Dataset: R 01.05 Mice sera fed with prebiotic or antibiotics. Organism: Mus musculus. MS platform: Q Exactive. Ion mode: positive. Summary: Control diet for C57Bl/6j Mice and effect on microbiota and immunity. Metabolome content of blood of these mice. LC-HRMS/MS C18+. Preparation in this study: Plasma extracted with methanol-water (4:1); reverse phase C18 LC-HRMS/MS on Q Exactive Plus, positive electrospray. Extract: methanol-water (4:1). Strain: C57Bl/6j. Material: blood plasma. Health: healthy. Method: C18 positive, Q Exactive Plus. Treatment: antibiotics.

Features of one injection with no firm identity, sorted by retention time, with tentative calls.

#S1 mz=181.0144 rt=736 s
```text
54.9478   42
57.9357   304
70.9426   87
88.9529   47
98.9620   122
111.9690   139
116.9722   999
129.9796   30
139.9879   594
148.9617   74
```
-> Likely inorganic or metal-containing ion. (p = 0.80)

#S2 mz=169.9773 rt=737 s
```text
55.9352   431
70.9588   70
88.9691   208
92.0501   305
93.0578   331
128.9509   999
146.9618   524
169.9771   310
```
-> Likely inorganic or metal-containing ion. (p = 0.80)

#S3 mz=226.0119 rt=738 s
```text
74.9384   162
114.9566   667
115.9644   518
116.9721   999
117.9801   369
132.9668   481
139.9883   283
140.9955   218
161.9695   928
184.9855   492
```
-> Likely inorganic or metal-containing ion. (p = 0.80)

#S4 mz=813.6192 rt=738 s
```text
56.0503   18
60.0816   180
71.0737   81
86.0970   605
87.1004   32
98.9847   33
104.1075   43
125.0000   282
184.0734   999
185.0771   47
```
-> Fragments with one fitting formula: 86.0970 C5H12N+, 60.0816 C3H10N+.

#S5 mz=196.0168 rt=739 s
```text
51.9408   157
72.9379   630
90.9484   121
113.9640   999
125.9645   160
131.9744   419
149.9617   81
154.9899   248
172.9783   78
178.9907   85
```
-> Likely inorganic or metal-containing ion. (p = 0.80)

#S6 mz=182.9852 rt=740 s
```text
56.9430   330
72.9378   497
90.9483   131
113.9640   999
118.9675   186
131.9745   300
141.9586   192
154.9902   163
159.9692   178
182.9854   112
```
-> Likely inorganic or metal-containing ion. (p = 0.80)

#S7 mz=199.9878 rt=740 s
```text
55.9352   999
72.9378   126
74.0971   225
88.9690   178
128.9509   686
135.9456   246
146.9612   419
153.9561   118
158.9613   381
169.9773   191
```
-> Likely inorganic or metal-containing ion. (p = 0.80)

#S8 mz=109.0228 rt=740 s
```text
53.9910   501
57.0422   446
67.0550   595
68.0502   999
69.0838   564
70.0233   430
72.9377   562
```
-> Likely inorganic or metal-containing ion. A better scan would help confirm this. (p = 0.78)
